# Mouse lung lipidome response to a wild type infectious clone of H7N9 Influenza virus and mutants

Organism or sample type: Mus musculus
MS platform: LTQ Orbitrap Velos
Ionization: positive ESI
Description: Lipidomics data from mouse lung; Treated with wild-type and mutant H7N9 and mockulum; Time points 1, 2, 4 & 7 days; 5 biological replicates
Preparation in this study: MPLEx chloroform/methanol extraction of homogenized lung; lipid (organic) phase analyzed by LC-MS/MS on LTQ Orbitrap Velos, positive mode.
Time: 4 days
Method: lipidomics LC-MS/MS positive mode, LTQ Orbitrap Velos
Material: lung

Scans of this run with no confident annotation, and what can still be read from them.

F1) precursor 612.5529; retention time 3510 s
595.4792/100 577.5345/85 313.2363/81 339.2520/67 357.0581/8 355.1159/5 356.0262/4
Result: Ion formula C37H74NO5+; adduct and structure open. This scan alone may not settle the call. Some main peaks are unassigned, so the spectrum may be mixed.

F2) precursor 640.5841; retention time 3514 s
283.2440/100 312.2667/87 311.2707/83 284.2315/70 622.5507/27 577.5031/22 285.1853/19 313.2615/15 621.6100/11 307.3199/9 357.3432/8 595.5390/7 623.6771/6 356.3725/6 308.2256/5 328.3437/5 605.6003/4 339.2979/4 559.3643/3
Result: Tentative composition C39H78NO5+.

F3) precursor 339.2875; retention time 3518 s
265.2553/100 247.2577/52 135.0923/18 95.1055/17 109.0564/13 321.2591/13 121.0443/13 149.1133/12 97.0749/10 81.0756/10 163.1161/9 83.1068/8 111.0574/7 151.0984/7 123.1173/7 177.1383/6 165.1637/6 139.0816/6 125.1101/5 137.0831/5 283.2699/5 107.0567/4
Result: Ion formula C21H39O3+; adduct and structure open. This scan alone may not settle the call. Some main peaks are unassigned, so the spectrum may be mixed.
